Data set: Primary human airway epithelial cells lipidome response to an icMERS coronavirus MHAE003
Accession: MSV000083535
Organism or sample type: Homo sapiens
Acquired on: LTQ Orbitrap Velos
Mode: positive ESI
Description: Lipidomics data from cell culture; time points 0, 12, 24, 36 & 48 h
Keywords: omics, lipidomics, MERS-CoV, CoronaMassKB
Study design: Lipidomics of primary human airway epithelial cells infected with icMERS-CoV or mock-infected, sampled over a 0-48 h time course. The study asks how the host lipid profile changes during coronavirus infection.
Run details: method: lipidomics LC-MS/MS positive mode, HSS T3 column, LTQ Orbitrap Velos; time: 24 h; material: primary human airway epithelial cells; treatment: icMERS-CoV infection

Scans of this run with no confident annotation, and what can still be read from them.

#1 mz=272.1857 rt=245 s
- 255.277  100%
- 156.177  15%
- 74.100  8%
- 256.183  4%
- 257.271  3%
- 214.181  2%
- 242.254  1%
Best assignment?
Best ion formula, uncertain: C14H26NO4+. This ion alone may not settle the call. Much of the strong signal is not assigned to this ion.

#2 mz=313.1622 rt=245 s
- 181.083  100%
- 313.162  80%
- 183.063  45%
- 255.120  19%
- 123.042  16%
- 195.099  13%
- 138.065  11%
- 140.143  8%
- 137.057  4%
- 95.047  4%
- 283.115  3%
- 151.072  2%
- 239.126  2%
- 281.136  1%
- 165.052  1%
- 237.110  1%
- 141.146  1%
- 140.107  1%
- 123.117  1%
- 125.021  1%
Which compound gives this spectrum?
Ion C14H26NaO6+, likely [M+Na]+ of C14H26O6; structure open. Estimated probability 0.88.
Assigned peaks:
123.042 C5H8NaO2+
181.083 C8H14NaO3+
183.063 C7H12NaO4+
195.099 C9H16NaO3+
255.120 C11H20NaO5+ loss of C3H6O
313.162 precursor

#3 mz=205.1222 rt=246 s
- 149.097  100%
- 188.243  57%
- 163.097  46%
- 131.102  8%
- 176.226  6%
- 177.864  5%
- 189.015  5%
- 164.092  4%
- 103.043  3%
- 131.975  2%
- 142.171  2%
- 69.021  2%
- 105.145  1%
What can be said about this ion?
Best ion formula, uncertain: C13H17O2+. May be an in-source fragment. Much of the strong signal is not assigned to this ion.

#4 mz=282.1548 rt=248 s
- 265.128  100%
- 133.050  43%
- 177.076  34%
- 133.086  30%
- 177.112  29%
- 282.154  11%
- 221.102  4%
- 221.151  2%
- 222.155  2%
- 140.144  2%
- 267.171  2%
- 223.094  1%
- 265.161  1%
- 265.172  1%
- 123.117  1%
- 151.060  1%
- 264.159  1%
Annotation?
Tentatively 1,3,6,9,12,15-hexaoxacycloheptadecan-2-one, O=C1OCCOCCOCCOCCOCCO1 (C11H20O7, [M+NH4]+). Class: Organic carbonic acids and derivatives. Estimated probability 0.69.
Ranked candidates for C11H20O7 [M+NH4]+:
1,3,6,9,12,15-hexaoxacycloheptadecan-2-one, O=C1OCCOCCOCCOCCOCCO1: 69%
1,3,6,9,12,15-hexaoxacycloheptadecan-4-one, O=C1COCCOCCOCCOCCOCO1: 3%
not listed: 28%
Assigned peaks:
133.050 C5H9O4+
133.086 C6H13O3+
177.076 C7H13O5+
177.112 C8H17O4+
265.128 C11H21O7+ loss of NH3
282.154 precursor

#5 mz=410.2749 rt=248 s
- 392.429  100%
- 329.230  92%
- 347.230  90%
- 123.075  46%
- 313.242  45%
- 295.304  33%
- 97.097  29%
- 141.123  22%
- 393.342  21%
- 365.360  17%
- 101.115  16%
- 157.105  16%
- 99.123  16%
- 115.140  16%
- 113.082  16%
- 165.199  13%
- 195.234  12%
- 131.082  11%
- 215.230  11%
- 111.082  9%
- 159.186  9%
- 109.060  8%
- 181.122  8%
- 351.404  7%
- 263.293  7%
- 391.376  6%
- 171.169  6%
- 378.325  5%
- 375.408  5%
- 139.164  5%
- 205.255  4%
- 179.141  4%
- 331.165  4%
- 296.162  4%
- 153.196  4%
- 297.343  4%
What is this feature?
Best ion formula, uncertain: C19H40NO8+. This scan alone may not settle the call. Much of the strong signal is not assigned to this ion.

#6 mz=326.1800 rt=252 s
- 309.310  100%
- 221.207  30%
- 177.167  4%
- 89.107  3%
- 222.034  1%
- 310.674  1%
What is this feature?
The ion is C13H28NO8+. This scan alone may not settle the call. Much of the strong signal is not assigned to this ion.

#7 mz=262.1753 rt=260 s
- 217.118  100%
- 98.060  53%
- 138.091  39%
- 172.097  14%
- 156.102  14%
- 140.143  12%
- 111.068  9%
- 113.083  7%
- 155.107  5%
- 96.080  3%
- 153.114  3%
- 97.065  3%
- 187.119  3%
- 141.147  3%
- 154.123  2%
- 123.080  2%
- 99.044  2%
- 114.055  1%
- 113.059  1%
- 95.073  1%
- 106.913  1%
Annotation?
Neutral losses: C2H7N to 217.118. Tentative formulas, best first: C11H24N3O4+, score 0.33. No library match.

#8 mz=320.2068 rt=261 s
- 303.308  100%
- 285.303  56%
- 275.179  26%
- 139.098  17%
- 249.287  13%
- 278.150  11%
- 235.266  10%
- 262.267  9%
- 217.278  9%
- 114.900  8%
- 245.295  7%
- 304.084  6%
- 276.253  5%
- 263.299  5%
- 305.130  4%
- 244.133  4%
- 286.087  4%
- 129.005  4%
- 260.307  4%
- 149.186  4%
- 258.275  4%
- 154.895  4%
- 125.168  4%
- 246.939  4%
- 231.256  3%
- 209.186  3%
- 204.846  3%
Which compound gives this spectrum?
The ion is C15H30NO6+. This scan alone may not settle the call. Much of the strong signal is not assigned to this ion.

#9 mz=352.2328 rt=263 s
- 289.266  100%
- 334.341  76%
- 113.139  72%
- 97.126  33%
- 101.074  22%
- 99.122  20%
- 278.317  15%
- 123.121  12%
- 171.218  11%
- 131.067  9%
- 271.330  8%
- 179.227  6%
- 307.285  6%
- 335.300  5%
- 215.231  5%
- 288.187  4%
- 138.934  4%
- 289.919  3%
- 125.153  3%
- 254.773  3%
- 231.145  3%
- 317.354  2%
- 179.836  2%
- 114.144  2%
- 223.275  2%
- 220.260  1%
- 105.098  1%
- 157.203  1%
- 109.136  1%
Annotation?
Best ion formula, uncertain: C16H34NO7+. This scan alone may not settle the call. Much of the strong signal is not assigned to this ion.

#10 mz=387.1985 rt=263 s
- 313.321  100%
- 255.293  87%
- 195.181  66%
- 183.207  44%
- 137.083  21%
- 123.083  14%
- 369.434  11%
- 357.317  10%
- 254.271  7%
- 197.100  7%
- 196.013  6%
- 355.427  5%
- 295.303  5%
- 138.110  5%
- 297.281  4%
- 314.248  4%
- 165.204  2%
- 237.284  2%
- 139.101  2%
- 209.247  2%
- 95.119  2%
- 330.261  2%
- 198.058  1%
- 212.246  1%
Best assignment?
Best ion formula, uncertain: C17H32NaO8+. This scan alone may not settle the call. Much of the strong signal is not assigned to this ion.

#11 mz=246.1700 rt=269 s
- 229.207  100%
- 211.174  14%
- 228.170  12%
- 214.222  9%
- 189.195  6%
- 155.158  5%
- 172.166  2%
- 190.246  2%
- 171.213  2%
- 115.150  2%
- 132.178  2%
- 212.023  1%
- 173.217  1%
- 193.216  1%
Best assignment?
Best ion formula, uncertain: C12H24NO4+. This scan alone may not settle the call. Much of the strong signal is not assigned to this ion.

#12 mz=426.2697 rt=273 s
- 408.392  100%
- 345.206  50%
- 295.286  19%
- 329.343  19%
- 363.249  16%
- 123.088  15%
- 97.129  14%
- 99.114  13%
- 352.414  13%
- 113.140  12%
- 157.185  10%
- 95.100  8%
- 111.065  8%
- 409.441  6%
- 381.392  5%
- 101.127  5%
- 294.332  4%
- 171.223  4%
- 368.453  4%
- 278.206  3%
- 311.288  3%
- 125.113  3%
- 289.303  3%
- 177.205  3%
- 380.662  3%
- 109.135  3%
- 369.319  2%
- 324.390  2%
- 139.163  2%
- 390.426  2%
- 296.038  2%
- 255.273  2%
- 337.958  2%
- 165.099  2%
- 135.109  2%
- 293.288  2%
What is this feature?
Best ion formula, uncertain: C19H40NO9+. This scan alone may not settle the call. Much of the strong signal is not assigned to this ion.

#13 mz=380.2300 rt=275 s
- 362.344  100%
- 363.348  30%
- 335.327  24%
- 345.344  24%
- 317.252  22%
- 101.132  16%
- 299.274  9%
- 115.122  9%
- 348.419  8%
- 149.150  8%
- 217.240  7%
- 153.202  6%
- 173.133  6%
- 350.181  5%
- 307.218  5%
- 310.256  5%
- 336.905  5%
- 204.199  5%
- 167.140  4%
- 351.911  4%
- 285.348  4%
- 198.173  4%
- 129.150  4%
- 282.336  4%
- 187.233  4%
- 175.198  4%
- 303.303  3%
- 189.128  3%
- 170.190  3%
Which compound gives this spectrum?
Low-mass fragments fit 173.133 C13H17+, 115.122 C6H15N2+, 101.132 C7H17+. No formula scored well. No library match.

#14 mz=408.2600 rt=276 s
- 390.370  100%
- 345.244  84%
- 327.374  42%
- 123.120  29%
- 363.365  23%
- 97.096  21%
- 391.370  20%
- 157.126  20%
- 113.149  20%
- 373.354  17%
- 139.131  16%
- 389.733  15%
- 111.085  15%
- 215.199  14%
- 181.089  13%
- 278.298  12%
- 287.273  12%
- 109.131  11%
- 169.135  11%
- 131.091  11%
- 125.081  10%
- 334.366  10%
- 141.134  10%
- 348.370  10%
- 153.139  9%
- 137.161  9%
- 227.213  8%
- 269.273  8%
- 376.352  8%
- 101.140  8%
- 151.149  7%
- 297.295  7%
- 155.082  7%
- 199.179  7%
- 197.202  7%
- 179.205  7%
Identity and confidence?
Best ion formula, uncertain: C19H38NO8+. This scan alone may not settle the call. Much of the strong signal is not assigned to this ion.

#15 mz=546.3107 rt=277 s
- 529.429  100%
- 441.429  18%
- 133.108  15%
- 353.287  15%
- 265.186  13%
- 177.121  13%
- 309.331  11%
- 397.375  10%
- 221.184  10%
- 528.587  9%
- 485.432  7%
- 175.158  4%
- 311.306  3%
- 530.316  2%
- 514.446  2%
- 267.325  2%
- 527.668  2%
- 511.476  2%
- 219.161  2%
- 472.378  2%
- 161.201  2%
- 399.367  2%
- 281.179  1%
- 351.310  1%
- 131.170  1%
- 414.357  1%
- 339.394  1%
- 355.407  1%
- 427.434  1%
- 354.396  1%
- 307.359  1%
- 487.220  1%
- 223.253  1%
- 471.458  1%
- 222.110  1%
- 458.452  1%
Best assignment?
Best ion formula, uncertain: C23H48NO13+. This scan alone may not settle the call. Much of the strong signal is not assigned to this ion.

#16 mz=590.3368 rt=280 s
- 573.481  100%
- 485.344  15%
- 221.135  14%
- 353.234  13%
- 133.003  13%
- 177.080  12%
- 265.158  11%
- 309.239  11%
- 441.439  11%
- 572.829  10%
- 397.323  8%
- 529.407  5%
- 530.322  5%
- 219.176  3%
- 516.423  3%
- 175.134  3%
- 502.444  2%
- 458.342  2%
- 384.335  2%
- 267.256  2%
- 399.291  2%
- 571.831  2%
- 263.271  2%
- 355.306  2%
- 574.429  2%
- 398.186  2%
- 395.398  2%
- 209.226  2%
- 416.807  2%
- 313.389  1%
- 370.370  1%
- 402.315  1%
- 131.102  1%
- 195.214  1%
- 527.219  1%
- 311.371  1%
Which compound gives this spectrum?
The ion is C25H52NO14+. This scan alone may not settle the call. Much of the strong signal is not assigned to this ion.
